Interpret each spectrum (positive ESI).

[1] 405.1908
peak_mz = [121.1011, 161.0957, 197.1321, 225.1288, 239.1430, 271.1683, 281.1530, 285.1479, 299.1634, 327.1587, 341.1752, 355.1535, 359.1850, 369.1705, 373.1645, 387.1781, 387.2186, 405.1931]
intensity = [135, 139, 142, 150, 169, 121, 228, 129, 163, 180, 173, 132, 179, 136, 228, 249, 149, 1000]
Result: Likely formula C22H28O7 ([M+H]+, ion C22H29O7+). Observed at 474 s.
Peak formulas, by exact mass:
121.1011 C9H13+
161.0957 C11H13O+
197.1321 C15H17+
239.1430 C17H19O+ loss of C5H10O6
271.1683 C18H23O2+ loss of C4H6O5
281.1530 C19H21O2+ loss of C3H8O5
285.1479 C18H21O3+ loss of C4H8O4
299.1634 C19H23O3+ loss of C3H6O4
327.1587 C20H23O4+ loss of C2H6O3
341.1752 C21H25O4+ loss of CH2O2 + H2O
355.1535 C21H23O5+ loss of CH6O2
359.1850 C21H27O5+ loss of CH2O2
369.1705 C22H25O5+ loss of 2 H2O
373.1645 C21H25O6+ loss of CH4O
405.1931 C22H29O7+ (precursor)

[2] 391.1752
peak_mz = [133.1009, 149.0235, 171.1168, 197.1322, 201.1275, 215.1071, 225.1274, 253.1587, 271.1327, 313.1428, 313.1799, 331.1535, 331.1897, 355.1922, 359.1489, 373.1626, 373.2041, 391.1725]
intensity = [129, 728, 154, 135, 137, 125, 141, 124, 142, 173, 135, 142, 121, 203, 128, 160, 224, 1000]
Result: Neutral losses: CH4O to 359.1489, C2H4O2 to 331.1535. By mass alone: 171.1168 C13H15+, 133.1009 C10H13+. Observed at 476 s.

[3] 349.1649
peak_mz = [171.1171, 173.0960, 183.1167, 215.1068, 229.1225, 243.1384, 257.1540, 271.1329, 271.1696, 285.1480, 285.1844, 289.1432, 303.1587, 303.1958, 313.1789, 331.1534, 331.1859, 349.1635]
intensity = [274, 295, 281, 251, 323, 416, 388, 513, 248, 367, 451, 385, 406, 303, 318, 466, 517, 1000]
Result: Likely formula C19H24O6 ([M+H]+, ion C19H25O6+). Observed at 479 s.
Peak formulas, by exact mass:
171.1171 C13H15+ loss of C6H10O6
173.0960 C12H13O+ loss of C7H12O5
183.1167 C14H15+ loss of C5H10O6
215.1068 C14H15O2+ loss of C5H10O4
229.1225 C15H17O2+ loss of C4H8O4
243.1384 C16H19O2+ loss of C3H6O4
257.1540 C17H21O2+ loss of C2H4O4
271.1329 C17H19O3+ loss of C2H6O3
271.1696 C18H23O2+ loss of CH2O4
285.1480 C18H21O3+ loss of CH2O2 + H2O
289.1432 C17H21O4+ loss of C2H4O2
303.1587 C18H23O4+ loss of CH2O2
331.1534 C19H23O5+ loss of H2O
349.1635 C19H25O6+ (precursor)

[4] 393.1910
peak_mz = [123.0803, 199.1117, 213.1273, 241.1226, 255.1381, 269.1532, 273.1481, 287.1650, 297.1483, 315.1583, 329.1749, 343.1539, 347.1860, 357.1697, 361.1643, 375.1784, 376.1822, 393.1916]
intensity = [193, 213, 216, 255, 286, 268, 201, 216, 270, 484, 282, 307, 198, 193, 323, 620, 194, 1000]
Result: Likely formula C21H28O7 ([M+H]+, ion C21H29O7+). Observed at 481 s.
Peak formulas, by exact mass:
123.0803 C8H11O+
199.1117 C14H15O+ loss of C7H14O6
213.1273 C15H17O+ loss of C6H12O6
241.1226 C16H17O2+ loss of C5H12O5
255.1381 C17H19O2+ loss of C4H10O5
269.1532 C18H21O2+ loss of C3H8O5
273.1481 C17H21O3+ loss of C4H8O4
287.1650 C18H23O3+ loss of C3H6O4
297.1483 C19H21O3+ loss of C2H8O4
315.1583 C19H23O4+ loss of C2H6O3
329.1749 C20H25O4+ loss of CH2O2 + H2O
343.1539 C20H23O5+ loss of CH6O2
347.1860 C20H27O5+ loss of CH2O2
357.1697 C21H25O5+ loss of 2 H2O
361.1643 C20H25O6+ loss of CH4O
393.1916 C21H29O7+ (precursor)

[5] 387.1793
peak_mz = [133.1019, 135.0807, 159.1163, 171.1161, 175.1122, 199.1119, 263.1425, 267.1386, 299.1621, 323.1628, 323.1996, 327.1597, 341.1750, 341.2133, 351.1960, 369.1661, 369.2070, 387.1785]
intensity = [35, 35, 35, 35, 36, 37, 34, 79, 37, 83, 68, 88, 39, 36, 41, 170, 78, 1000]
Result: Ion formula probably C22H27O6+. This ion alone may not settle the call. Observed at 485 s.
Peak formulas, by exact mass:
133.1019 C10H13+
135.0807 C9H11O+
159.1163 C12H15+
171.1161 C13H15+
175.1122 C12H15O+
199.1119 C14H15O+ loss of C8H12O5
263.1425 C19H19O+ loss of C3H8O5
267.1386 C18H19O2+ loss of C4H8O4
323.1628 C21H23O3+ loss of CH2O2 + H2O
327.1597 C20H23O4+ loss of C2H4O2
341.1750 C21H25O4+ loss of CH2O2
387.1785 C22H27O6+ (precursor)

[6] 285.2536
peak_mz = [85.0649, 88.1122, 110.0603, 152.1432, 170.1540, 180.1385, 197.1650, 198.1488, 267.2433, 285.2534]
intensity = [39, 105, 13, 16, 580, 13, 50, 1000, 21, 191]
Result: [M+H]+ of C16H32N2O2; best candidate, uncertain: N,N'-dipentylhexanediamide, CCCCCNC(=O)CCCCC(=O)NCCCCC. Observed at 487 s.
Peak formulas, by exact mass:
88.1122 C5H14N+ loss of C11H19NO2
170.1540 C10H20NO+ loss of C6H13NO
197.1650 C11H21N2O+ loss of C5H12O
198.1488 C11H20NO2+ loss of C5H13N
285.2534 C16H33N2O2+ (precursor)
Possible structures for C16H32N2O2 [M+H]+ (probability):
N,N'-dipentylhexanediamide, CCCCCNC(=O)CCCCC(=O)NCCCCC: 59%
N,N'-bis(3-methylbutyl)hexanediamide, CC(C)CCNC(=O)CCCCC(=O)NCCC(C)C: 6%
something else: 35%

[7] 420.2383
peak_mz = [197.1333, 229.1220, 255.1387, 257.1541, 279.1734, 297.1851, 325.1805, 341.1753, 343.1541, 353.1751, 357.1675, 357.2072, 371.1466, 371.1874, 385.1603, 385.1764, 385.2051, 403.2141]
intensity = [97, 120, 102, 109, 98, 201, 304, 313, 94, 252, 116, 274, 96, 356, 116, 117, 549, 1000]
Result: Likely formula C23H30O6 ([M+NH4]+, ion C23H34NO6+). Observed at 502 s.

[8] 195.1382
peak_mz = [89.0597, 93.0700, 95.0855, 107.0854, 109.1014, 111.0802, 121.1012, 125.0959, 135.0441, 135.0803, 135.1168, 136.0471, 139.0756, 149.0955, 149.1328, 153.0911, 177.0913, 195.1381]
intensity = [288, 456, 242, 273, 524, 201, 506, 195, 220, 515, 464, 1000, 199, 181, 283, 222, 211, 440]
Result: Likely formula C12H18O2 ([M+H]+, ion C12H19O2+). Observed at 509 s.
Peak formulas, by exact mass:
93.0700 C7H9+ loss of C5H10O2
95.0855 C7H11+ loss of C5H8O2
107.0854 C8H11+ loss of C4H8O2
109.1014 C8H13+ loss of C4H6O2
111.0802 C7H11O+ loss of C5H8O
121.1012 C9H13+ loss of C3H6O2
125.0959 C8H13O+ loss of C4H6O
135.0803 C9H11O+ loss of C3H8O
135.1168 C10H15+ loss of C2H4O2
139.0756 C8H11O2+ loss of C4H8
149.0955 C10H13O+ loss of C2H6O
149.1328 C11H17+ loss of CH2O2
153.0911 C9H13O2+ loss of C3H6
195.1381 C12H19O2+ (precursor)

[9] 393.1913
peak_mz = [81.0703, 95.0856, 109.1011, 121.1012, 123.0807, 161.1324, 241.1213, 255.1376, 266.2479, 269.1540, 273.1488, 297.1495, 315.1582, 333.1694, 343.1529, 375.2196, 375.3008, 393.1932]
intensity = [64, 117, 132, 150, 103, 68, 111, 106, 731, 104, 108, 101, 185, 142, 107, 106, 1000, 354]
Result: Ion formula probably C21H29O7+. Observed at 512 s.

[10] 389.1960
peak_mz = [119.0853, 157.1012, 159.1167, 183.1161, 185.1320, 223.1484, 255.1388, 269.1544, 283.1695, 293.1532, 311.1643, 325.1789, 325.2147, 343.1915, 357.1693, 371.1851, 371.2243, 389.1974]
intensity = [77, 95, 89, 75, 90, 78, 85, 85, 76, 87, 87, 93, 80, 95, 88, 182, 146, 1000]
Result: [M+H]+ of C22H28O6; best candidate, uncertain: Quassin, COC1=CC(C)C2CC3OC(=O)CC4C(C)=C(OC)C(=O)C(C2(C)C1=O)C34C. Observed at 523 s.
Peak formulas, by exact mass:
119.0853 C9H11+
157.1012 C12H13+
159.1167 C12H15+
183.1161 C14H15+
185.1320 C14H17+
223.1484 C17H19+ loss of C5H10O6
255.1388 C17H19O2+ loss of C5H10O4
269.1544 C18H21O2+ loss of C4H8O4
283.1695 C19H23O2+ loss of C3H6O4
293.1532 C20H21O2+ loss of C2H8O4
311.1643 C20H23O3+ loss of C2H6O3
325.1789 C21H25O3+ loss of CH2O2 + H2O
343.1915 C21H27O4+ loss of CH2O2
357.1693 C21H25O5+ loss of CH4O
371.1851 C22H27O5+ loss of H2O
389.1974 C22H29O6+ (precursor)
Possible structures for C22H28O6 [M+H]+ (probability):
Quassin, COC1=CC(C)C2CC3OC(=O)CC4C(C)=C(OC)C(=O)C(C2(C)C1=O)C34C: 61%
COC1=CC(C)C2CC3OC(=O)C=C4C(C)C5OCOC5C(C43C)C2(C)C1=O: 7%
something else: 32%

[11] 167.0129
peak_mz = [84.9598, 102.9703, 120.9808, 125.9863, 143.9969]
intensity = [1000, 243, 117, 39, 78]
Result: Reads as inorganic or metal-containing ion. Observed at 528 s.

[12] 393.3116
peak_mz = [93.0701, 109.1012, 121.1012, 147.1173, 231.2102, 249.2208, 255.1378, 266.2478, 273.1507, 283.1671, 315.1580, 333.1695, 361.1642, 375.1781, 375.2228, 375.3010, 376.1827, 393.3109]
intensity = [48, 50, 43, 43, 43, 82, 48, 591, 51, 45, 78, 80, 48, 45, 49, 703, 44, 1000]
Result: Ion formula probably C23H41N2O3+. Observed at 533 s.
Peak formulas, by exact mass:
93.0701 C7H9+
109.1012 C8H13+
121.1012 C9H13+
147.1173 C11H15+
231.2102 C17H27+ loss of C6H14N2O3
249.2208 C17H29O+ loss of C6H12N2O2
266.2478 C17H32NO+ loss of C6H9NO2
375.3010 C23H39N2O2+ loss of H2O
393.3109 C23H41N2O3+ (precursor)

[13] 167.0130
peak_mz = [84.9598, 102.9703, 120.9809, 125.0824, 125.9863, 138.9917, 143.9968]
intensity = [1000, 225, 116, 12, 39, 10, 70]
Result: Reads as inorganic or metal-containing ion. Observed at 550 s.

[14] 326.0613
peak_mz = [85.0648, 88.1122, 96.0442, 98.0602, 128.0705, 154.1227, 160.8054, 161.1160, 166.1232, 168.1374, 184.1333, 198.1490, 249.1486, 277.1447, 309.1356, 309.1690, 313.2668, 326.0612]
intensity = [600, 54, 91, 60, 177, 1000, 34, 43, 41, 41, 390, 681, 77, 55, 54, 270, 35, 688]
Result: By mass alone: 128.0705 C6H10NO2+, 98.0602 C5H8NO+, 88.1122 C5H14N+, 85.0648 C5H9O+. Observed at 551 s.

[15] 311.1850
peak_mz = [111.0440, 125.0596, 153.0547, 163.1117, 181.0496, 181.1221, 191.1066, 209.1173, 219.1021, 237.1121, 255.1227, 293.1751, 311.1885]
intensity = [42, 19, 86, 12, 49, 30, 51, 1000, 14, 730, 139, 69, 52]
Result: Likely formula C17H26O5 ([M+H]+, ion C17H27O5+). Observed at 554 s.
Peak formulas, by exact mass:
111.0440 C6H7O2+
153.0547 C8H9O3+ loss of C9H18O2
181.0496 C9H9O4+ loss of C8H18O
191.1066 C12H15O2+ loss of C5H12O3
209.1173 C12H17O3+ loss of C5H10O2
237.1121 C13H17O4+ loss of C4H10O
255.1227 C13H19O5+ loss of C4H8
293.1751 C17H25O4+ loss of H2O
311.1885 C17H27O5+ (precursor)

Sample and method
Source given for the study: environmental samples
Instrument: Q Exactive
Study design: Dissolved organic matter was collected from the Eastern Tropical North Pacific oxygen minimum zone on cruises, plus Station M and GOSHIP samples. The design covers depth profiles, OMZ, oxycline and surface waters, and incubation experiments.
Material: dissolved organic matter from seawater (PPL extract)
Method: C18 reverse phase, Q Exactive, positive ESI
Extract: solid phase extraction (PPL), methanol
Data set: Lab ETNP 2017 and 2018
